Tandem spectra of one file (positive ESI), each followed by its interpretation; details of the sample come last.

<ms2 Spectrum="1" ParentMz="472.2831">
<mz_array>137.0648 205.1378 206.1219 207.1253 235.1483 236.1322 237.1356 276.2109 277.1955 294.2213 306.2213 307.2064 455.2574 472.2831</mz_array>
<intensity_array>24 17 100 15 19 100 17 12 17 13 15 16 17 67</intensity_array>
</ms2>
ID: Best ion formula, uncertain: C26H38N3O5+. Confidence 0.64. It comes off at 3.4 min.
Possible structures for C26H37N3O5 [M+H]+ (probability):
COc1cc(CCC(=O)NCCCN(CCCCN)C(=O)CCc2ccc(O)cc2)ccc1O (in silico): 7%
COc1cc(CCC(=O)NCCCCNCCCNC(=O)CCc2ccc(O)cc2)ccc1O (in silico): 3%
not listed: 90%
Peak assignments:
m/z 472.2831 precursor
m/z 455.2574 C26H35N2O5+ (NH3 lost)
m/z 277.1955 C21H25+
m/z 235.1483 C18H19+

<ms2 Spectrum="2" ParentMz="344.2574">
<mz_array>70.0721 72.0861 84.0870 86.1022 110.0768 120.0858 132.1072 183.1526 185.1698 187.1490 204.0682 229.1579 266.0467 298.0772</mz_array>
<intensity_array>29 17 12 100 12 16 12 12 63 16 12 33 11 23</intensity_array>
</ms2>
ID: Best ion formula, uncertain: C17H34N3O4+. A better scan would help confirm this. Some main peaks are unassigned, so the spectrum may be mixed. It comes off at 3.5 min.

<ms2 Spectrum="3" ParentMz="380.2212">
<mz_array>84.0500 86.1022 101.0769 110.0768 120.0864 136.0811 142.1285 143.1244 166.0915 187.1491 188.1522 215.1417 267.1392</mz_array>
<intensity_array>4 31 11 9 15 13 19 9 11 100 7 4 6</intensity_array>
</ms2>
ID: Ion C19H30N3O5+, likely [M+H]+ of C19H29N3O5; structure open. It comes off at 3.5 min.

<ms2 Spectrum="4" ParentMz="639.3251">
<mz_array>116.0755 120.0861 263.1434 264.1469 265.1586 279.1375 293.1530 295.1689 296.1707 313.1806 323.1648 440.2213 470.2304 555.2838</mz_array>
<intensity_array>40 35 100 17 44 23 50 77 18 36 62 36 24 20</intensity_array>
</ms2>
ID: Best ion formula, uncertain: C30H47N4O11+. Confidence 0.64. It comes off at 3.5 min.
Possible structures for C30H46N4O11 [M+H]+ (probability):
CC(C)CC(NC(=O)C(NCC(=O)C(O)C(O)C(O)CO)C(C)O)C(=O)NC(Cc1ccccc1)C(=O)N1CCCC1C(=O)O (in silico): 14%
not listed: 86%
Peak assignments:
m/z 263.1434 C19H19O+

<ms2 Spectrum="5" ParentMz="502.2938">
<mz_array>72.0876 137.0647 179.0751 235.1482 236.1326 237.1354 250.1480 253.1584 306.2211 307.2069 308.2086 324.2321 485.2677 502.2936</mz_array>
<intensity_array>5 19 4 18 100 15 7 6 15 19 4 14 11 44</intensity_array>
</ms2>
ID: Best ion formula, uncertain: C27H40N3O6+. Confidence 0.60. It comes off at 3.5 min.
Possible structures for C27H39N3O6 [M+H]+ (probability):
COc1cc(CCC(=O)NCCCN(CCCCN)C(=O)CCc2ccc(O)c(OC)c2)ccc1O (in silico): 9%
COc1cc(CCC(=O)NCCCCNCCCNC(=O)CCc2ccc(O)c(OC)c2)ccc1O (in silico): 4%
not listed: 87%
Peak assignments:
m/z 502.2936 precursor
m/z 485.2677 C27H37N2O6+ (NH3 lost)
m/z 307.2069 C22H27O+
m/z 235.1482 C18H19+

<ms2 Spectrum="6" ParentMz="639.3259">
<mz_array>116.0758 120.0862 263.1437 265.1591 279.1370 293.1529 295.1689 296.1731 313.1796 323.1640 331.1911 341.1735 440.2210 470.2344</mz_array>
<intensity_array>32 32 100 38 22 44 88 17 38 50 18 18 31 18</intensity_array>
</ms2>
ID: Best ion formula, uncertain: C30H47N4O11+. Confidence 0.64. It comes off at 3.5 min.
Possible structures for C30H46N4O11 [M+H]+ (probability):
CC(C)CC(NC(=O)C(NCC(=O)C(O)C(O)C(O)CO)C(C)O)C(=O)NC(Cc1ccccc1)C(=O)N1CCCC1C(=O)O (in silico): 14%
not listed: 86%
Peak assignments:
m/z 470.2344 C18H36N3O11+
m/z 341.1735 C16H25N2O6+
m/z 279.1370 C14H19N2O4+
m/z 265.1591 C19H21O+
m/z 263.1437 C19H19O+

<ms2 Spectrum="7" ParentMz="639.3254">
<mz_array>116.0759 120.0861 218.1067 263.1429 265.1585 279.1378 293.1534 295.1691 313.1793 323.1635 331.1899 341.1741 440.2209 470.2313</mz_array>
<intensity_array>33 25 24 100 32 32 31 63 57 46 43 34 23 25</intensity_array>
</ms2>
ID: Best ion formula, uncertain: C30H47N4O11+. Confidence 0.64. It comes off at 3.6 min.
Possible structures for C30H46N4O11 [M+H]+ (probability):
CC(C)CC(NC(=O)C(NCC(=O)C(O)C(O)C(O)CO)C(C)O)C(=O)NC(Cc1ccccc1)C(=O)N1CCCC1C(=O)O (in silico): 14%
not listed: 86%

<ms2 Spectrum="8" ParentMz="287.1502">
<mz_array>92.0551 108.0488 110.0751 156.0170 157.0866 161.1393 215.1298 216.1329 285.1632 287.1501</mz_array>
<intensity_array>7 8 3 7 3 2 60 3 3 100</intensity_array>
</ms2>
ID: Ion C12H24NaO6+, likely [M+Na]+ of C12H24O6; structure open. Likely class: Carboxylic acids and derivatives. A better scan would help confirm this. Confidence 0.81. It comes off at 3.6 min.
Possible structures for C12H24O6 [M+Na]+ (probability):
3-[2-[2-(2-propoxyethoxy)ethoxy]ethoxy]propanoic acid, CCCOCCOCCOCCOCCC(=O)O: 39%
not listed: 61%
Peak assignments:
m/z 287.1501 precursor
m/z 215.1298 C11H19O4+ (CH5NaO2 lost)
m/z 157.0866 C8H13O3+

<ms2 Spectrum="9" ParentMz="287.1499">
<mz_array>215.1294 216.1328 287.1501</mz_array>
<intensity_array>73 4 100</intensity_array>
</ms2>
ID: Ion C12H24NaO6+, likely [M+Na]+ of C12H24O6; structure open. A better scan would help confirm this. Confidence 0.80. It comes off at 3.6 min.
Possible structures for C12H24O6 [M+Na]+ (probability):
3-[2-[2-(2-propoxyethoxy)ethoxy]ethoxy]propanoic acid, CCCOCCOCCOCCOCCC(=O)O: 35%
not listed: 65%
Peak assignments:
m/z 287.1501 precursor
m/z 215.1294 C11H19O4+ (CH5NaO2 lost)

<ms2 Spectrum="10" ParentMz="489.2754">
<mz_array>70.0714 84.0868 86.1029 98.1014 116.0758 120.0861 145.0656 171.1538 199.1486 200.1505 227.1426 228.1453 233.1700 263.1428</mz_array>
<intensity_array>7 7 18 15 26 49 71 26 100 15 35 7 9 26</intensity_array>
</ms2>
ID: Best ion formula, uncertain: C25H37N4O6+. Confidence 0.64. It comes off at 3.6 min.
Peak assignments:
m/z 199.1486 C15H19+
m/z 145.0656 C10H9O+

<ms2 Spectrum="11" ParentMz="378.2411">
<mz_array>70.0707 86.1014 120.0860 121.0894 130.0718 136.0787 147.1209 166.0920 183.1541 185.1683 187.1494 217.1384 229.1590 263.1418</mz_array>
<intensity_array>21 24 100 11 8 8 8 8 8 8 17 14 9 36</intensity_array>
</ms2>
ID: Best ion formula, uncertain: C20H32N3O4+. Some main peaks are unassigned, so the spectrum may be mixed. It comes off at 3.7 min.

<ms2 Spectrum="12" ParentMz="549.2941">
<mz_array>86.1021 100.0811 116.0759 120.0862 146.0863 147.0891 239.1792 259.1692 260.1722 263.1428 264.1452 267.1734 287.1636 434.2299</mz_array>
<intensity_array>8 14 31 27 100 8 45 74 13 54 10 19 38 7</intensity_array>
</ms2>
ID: Best ion formula, uncertain: C27H41N4O8+. Confidence 0.63. It comes off at 3.7 min.
Peak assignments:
m/z 434.2299 C22H32N3O6+
m/z 239.1792 C18H23+

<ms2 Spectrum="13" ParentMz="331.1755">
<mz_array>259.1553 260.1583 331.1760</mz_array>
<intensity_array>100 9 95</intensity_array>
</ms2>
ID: Candidate ion formulas, none certain: C20H27O2S+, score 0.28. It comes off at 3.8 min.

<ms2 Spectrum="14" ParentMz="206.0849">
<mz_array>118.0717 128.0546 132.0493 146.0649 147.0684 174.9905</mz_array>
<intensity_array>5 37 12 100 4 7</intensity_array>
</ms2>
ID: Best ion formula, uncertain: C11H12NO3+. Some main peaks are unassigned, so the spectrum may be mixed. It comes off at 3.8 min.

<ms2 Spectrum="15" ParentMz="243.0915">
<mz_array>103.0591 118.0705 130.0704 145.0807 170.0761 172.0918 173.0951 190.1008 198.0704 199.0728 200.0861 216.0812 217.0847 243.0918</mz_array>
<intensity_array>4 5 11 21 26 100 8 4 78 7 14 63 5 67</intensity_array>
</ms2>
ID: Precursor loses HCN to 216.0812, HNCO to 200.0861, CH3NO to 198.0704. Candidate ion formulas, none certain: C9H15N4O2S+, score 0.73. If right, neutral C9H14N4O2S, [M+H]+. Assuming C9H15N4O2S+: main product ions: 216.0812 C8H14N3O2S+, 200.0861 C8H14N3OS+, 198.0704 C8H12N3OS+, 172.0918 C7H14N3S+, 170.0761 C7H12N3S+, 145.0807 C6H13N2S+, 130.0704 C6H12NS+, 118.0705 C5H12NS+, 103.0591 C5H11S+. It comes off at 3.8 min.

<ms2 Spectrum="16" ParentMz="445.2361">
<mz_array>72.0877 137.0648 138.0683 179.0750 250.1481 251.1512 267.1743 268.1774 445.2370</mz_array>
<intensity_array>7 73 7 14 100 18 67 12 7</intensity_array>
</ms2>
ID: Tentatively JBIR-94, COc1cc(CCC(=O)NCCCCNC(=O)CCc2ccc(O)c(OC)c2)ccc1O (C24H32N2O6, [M+H]+). Likely class: Phenols. Confidence 0.67. It comes off at 3.9 min.
Possible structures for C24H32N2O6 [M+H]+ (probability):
JBIR-94, COc1cc(CCC(=O)NCCCCNC(=O)CCc2ccc(O)c(OC)c2)ccc1O: 67%
not listed: 33%

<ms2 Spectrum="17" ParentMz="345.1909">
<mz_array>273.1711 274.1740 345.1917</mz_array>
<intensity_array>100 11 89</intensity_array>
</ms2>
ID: Best ion formula, uncertain: C21H29O2S+. A better scan would help confirm this. Confidence 0.71. It comes off at 4.0 min.
Possible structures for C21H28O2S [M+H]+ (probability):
CC(=O)C1CCC2C3CC4SCC5(CCC(=O)C=C45)C3CCC12C: 25%
CC(=O)C1CCC2C3CC4=C5CC(=O)CCC5(CS4)C3CCC12C: 5%
not listed: 70%
Peak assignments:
m/z 345.1917 precursor
m/z 273.1711 C18H25S+ (C3H4O2 lost)

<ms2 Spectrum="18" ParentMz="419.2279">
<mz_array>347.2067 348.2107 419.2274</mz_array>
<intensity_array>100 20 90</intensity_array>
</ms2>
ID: Ion C18H36NaO9+, likely [M+Na]+ of C18H36O9; structure open. Likely class: Carboxylic acids and derivatives. Confidence 0.88. It comes off at 4.0 min.
Possible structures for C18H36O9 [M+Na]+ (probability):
CCCOCCOCCOCCOCCOCCOCCOCCC(=O)O: 6%
O=C(O)CCOCCCOCCCOCCCOCCCOCC(O)CO (in silico): 4%
CC(C)OCCOCCOCCOCCOCCOCCOCCC(=O)O: 4%
COCCOCCOCCOCCOCCCOCCCOCCC(=O)O (in silico): 3%
not listed: 83%

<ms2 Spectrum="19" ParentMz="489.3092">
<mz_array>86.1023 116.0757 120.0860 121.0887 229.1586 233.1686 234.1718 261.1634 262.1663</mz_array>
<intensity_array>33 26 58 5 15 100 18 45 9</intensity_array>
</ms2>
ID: Ion formula C26H41N4O5+; adduct and structure open. Some main peaks are unassigned, so the spectrum may be mixed. It comes off at 4.1 min.

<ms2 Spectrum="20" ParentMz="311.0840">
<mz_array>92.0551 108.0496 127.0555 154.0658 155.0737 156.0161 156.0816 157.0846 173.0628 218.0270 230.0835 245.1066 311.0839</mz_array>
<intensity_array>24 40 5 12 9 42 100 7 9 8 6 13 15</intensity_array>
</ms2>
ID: Likely Sulfadimethoxine, COc1cc(NS(=O)(=O)c2ccc(N)cc2)nc(OC)n1 (C12H14N4O4S, [M+H]+). Likely class: Benzene and substituted derivatives. Confidence 0.77. It comes off at 4.1 min.
Possible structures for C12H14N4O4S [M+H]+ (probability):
Sulfadimethoxine, COc1cc(NS(=O)(=O)c2ccc(N)cc2)nc(OC)n1: 77%
sulphamoprine, COc1cc(OC)nc(NS(=O)(=O)c2ccc(N)cc2)n1: 9%
Sulfadoxine, COc1ncnc(NS(=O)(=O)c2ccc(N)cc2)c1OC: 5%
not listed: 9%
Peak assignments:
m/z 311.0839 precursor
m/z 245.1066 C12H13N4O2+ (H2O2S lost)
m/z 156.0816 C11H10N+
m/z 127.0555 C10H7+
m/z 108.0496 C3H10NOS+

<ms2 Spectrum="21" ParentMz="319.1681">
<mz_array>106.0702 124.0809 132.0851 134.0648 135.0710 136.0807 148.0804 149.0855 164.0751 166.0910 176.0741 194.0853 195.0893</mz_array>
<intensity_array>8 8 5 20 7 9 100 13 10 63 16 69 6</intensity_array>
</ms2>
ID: Best ion formula, uncertain: C17H23N2O4+. A better scan would help confirm this. Some main peaks are unassigned, so the spectrum may be mixed. It comes off at 4.1 min.

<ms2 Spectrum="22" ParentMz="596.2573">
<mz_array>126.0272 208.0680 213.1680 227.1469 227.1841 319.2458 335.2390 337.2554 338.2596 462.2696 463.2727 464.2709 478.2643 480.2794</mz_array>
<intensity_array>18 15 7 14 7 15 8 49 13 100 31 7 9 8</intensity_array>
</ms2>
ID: [M+H]+ of C26H45NO10S2; a weak lead is 3-Sulfocholyltaurine, CC(CCC(=O)NCCS(=O)(=O)O)C1CCC2C3C(O)CC4CC(OS(=O)(=O)O)CCC4(C)C3CC(O)C12C or something close to it. Likely class: Steroids and steroid derivatives. Confidence 0.53. It comes off at 4.2 min.
Possible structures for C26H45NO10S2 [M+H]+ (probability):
3-Sulfocholyltaurine, CC(CCC(=O)NCCS(=O)(=O)O)C1CCC2C3C(O)CC4CC(OS(=O)(=O)O)CCC4(C)C3CC(O)C12C: 40%
CC(CCC(=O)NCCS(=O)(=O)O)C1CCC2C3C(OS(=O)(=O)O)CC4CC(O)CCC4(C)C3CC(O)C12C: 13%
CC(CCC(=O)NCCS(=O)(=O)O)C1CCC2C3C(OS(=O)(=O)O)C(O)C4CC(O)CCC4(C)C3CCC12C: 6%
not listed: 41%
Peak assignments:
m/z 335.2390 C24H31O+
m/z 227.1841 C14H27S+
m/z 227.1469 C13H23OS+
m/z 213.1680 C13H25S+

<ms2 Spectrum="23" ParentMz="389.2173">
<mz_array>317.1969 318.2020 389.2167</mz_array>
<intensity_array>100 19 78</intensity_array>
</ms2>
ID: Best ion formula, uncertain: C17H34NaO8+. Confidence 0.80. It comes off at 4.2 min.
Possible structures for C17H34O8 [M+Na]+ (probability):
CCCCOCCOCCOCCOCCOCCOCCC(=O)O: 37%
not listed: 63%

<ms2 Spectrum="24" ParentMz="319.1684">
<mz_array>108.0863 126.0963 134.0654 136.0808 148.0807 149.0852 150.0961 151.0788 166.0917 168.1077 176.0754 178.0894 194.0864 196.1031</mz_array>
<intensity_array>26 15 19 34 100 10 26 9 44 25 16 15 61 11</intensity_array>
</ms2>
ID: Ion formula C17H23N2O4+; adduct and structure open. A better scan would help confirm this. Some main peaks are unassigned, so the spectrum may be mixed. It comes off at 4.2 min.

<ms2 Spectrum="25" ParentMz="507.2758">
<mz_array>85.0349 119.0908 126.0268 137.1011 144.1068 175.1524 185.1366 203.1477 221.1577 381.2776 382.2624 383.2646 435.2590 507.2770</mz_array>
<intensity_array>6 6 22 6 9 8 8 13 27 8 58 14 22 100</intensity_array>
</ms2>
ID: Best ion formula, uncertain: C23H43N2O8S+. Confidence 0.51. It comes off at 4.2 min.
Peak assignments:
m/z 507.2770 precursor
m/z 435.2590 C20H39N2O6S+ (C3H4O2 lost)
m/z 221.1577 C11H25O2S+
m/z 203.1477 C11H23OS+
m/z 185.1366 C11H21S+
m/z 119.0908 C6H15S+

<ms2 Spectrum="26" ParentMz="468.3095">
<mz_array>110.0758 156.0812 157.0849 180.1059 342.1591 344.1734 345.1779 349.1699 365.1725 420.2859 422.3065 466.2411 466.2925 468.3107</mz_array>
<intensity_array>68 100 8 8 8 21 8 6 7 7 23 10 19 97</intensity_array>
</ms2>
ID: Best ion formula, uncertain: C24H42N3O6+. A better scan would help confirm this. Confidence 0.78. It comes off at 4.2 min.
Possible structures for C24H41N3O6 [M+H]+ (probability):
CCCCCCCCC1OOC(CCCCCCCC(=O)NC(Cc2cnc[nH]2)C(=O)O)O1 (in silico): 14%
not listed: 86%
Peak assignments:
m/z 468.3107 precursor
m/z 422.3065 C23H40N3O4+ (CH2O2 lost)
m/z 420.2859 C23H38N3O4+ (CH4O2 lost)
m/z 156.0812 C11H10N+

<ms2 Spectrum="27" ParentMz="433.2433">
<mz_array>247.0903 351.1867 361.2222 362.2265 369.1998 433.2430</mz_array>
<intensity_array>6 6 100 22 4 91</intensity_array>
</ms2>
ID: Ion C19H38NaO9+, likely [M+Na]+ of C19H38O9; structure open. Confidence 0.70. It comes off at 4.2 min.
Possible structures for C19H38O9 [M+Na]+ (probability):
CCCCOCCOCCOCCOCCOCCOCCOCCC(=O)O: 23%
not listed: 77%

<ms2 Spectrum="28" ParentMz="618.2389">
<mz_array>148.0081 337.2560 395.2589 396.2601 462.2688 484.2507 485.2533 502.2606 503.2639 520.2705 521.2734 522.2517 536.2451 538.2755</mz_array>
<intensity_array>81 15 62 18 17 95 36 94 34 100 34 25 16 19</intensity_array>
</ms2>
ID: Ion formula C26H45NNaO10S2+; adduct and structure open. Likely class: Steroids and steroid derivatives. Confidence 0.99. It comes off at 4.2 min.
Peak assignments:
m/z 538.2755 C24H44NO10S+ (C2HNaS lost)
m/z 148.0081 C4H6NO3S+

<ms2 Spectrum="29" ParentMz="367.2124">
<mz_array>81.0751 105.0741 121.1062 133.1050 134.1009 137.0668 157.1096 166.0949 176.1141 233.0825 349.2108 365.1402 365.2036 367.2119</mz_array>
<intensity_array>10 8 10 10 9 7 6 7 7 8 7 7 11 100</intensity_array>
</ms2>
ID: Best ion formula, uncertain: C20H31O6+. It comes off at 4.3 min.

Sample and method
Source: Mus musculus
Instrument: impact
Preparation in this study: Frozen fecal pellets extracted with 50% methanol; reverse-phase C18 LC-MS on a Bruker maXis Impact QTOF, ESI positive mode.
Time: day 10 post-infection
Latitude and longitude as deposited: 32.84 N, 117.26 W
Material: feces
Infection phase: post
Method: LC-MS C18 positive ESI, maXis Impact
Treatment: Trypanosoma cruzi infection (CL+Luc)
Extract: 50% methanol
Health: Chagas disease (infected)
Keywords: Chagas, fecal, Trypanosoma cruzi
Repository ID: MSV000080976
